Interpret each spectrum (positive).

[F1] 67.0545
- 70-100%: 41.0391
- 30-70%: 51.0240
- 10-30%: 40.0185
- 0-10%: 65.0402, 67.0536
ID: Tentative composition C5H7+. This scan alone may not settle the call. Confidence 0.87.
Peaks:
67.0536 precursor
51.0240 C4H3+ loss of CH4
41.0391 C3H5+ loss of C2H2

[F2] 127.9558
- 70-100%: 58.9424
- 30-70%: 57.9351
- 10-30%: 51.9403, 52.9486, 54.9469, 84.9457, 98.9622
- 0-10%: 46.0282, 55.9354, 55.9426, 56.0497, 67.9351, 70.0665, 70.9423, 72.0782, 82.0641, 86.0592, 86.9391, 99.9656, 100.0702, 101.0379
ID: Reads as inorganic or metal-containing ion. Confidence 0.80.

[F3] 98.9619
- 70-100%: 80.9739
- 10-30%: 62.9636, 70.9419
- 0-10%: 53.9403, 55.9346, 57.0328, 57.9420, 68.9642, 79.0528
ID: Reads as inorganic or metal-containing ion. Confidence 0.80.

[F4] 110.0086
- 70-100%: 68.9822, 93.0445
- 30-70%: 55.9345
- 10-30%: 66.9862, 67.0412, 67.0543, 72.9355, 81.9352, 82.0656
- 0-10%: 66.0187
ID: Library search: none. No formula scored well.

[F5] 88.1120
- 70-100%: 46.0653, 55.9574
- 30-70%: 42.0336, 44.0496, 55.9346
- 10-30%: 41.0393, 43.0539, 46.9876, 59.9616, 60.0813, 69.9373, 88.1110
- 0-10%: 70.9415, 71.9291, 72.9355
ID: Likely formula C5H13N ([M+H]+, ion C5H14N+).

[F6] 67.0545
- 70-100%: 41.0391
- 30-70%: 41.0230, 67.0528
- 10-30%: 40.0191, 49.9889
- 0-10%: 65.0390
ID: Tentative composition C5H7+. May be an in-source fragment. Confidence 0.80.
Peaks:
67.0528 precursor
41.0391 C3H5+ loss of C2H2

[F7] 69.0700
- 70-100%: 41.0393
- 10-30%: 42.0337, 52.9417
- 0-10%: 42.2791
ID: Tentative composition C5H9+. Confidence 0.88.
Peaks:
41.0393 C3H5+ loss of C2H4

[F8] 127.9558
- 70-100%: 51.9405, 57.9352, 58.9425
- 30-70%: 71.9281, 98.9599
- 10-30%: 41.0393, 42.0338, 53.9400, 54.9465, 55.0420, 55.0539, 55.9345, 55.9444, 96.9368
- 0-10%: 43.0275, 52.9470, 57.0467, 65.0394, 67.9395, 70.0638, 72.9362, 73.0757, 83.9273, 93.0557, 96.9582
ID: Reads as inorganic or metal-containing ion. Confidence 0.80.

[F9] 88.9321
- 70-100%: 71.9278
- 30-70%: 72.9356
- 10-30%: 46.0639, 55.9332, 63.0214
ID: Reads as inorganic or metal-containing ion. Confidence 0.80.

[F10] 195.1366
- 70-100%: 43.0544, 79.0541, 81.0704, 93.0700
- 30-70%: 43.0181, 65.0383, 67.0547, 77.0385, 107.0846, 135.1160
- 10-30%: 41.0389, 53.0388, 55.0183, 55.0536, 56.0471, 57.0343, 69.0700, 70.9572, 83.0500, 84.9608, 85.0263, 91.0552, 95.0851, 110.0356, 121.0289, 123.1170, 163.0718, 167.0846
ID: Likely formula C12H18O2 ([M+H]+, ion C12H19O2+). Confidence 0.85.
Peaks:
135.1160 C10H15+ loss of C2H4O2
123.1170 C9H15+ loss of C3H4O2
107.0846 C8H11+ loss of C4H8O2
95.0851 C7H11+ loss of C5H8O2
93.0700 C7H9+ loss of C5H10O2
91.0552 C7H7+ loss of C5H12O2
83.0500 C5H7O+ loss of C7H12O
81.0704 C6H9+ loss of C6H10O2
79.0541 C6H7+ loss of C6H12O2
77.0385 C6H5+ loss of C6H14O2
69.0700 C5H9+ loss of C7H10O2
67.0547 C5H7+ loss of C7H12O2
65.0383 C5H5+ loss of C7H14O2
57.0343 C3H5O+ loss of C9H14O
55.0536 C4H7+ loss of C8H12O2
55.0183 C3H3O+ loss of C9H16O
53.0388 C4H5+ loss of C8H14O2
43.0544 C3H7+ loss of C9H12O2
43.0181 C2H3O+ loss of C10H16O
41.0389 C3H5+ loss of C9H14O2
Possible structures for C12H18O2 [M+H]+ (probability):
0.16 Myrtenyl acetate, CC(=O)OCC1=CCC2CC1C2(C)C
0.05 (4-prop-1-en-2-ylcyclohexen-1-yl)methyl acetate, C=C(C)C1CC=C(COC(C)=O)CC1
0.79 other

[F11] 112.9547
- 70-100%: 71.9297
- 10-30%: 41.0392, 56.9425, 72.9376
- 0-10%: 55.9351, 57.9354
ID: Reads as inorganic or metal-containing ion. Confidence 0.80.

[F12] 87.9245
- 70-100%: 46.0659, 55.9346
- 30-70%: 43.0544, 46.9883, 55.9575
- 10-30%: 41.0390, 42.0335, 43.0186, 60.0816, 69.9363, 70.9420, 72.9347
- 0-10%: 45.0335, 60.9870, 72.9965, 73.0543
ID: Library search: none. No formula scored well.

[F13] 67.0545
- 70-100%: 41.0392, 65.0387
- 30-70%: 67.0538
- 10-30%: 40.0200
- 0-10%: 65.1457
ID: Tentative composition C5H7+.

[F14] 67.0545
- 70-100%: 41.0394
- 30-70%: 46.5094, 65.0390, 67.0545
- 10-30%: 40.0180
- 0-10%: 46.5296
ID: Tentative composition C5H7+.

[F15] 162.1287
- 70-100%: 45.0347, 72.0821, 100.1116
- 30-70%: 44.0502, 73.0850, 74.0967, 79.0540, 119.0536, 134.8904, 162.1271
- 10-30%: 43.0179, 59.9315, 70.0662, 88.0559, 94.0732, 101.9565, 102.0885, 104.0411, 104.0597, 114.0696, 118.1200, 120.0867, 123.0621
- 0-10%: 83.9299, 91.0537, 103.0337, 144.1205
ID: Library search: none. No formula scored well. Fragments with one fitting formula: 100.1116 C6H14N+, 91.0537 C7H7+, 79.0540 C6H7+, 70.0662 C4H8N+, 44.0502 C2H6N+.

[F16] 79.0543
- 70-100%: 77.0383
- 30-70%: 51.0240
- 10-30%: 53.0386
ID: Tentative composition C6H7+.

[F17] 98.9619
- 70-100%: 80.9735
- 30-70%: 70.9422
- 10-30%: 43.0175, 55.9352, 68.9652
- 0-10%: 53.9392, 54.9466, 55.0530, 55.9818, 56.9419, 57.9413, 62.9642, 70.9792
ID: Reads as inorganic or metal-containing ion. Confidence 0.80.

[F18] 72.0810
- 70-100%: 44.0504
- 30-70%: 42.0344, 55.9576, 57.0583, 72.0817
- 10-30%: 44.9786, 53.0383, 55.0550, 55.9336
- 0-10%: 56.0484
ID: Tentative composition C4H10N+. Confidence 0.64.
Peaks:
72.0817 precursor
56.0484 C3H6N+ loss of CH4
55.0550 C4H7+ loss of NH3
44.0504 C2H6N+ loss of C2H4
42.0344 C2H4N+ loss of C2H6

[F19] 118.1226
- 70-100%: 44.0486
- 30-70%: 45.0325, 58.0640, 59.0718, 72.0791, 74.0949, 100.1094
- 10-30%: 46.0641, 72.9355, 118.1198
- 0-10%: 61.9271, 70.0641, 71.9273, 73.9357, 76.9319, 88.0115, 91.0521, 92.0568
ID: Tentative composition C6H16NO+. The call may need more than this one scan. Confidence 0.62.
Peaks:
70.0641 C4H8N+ loss of C2H8O
58.0640 C3H8N+ loss of C3H8O
46.0641 C2H8N+ loss of C4H8O
45.0325 C2H5O+ loss of C4H11N
44.0486 C2H6N+ loss of C4H10O
Possible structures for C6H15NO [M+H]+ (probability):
0.43 N,N-Diethylethanolamine, CCN(CC)CCO
0.57 other

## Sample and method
Organism: Homo sapiens
Instrument: 6545 Q-TOF LC/MS
Title: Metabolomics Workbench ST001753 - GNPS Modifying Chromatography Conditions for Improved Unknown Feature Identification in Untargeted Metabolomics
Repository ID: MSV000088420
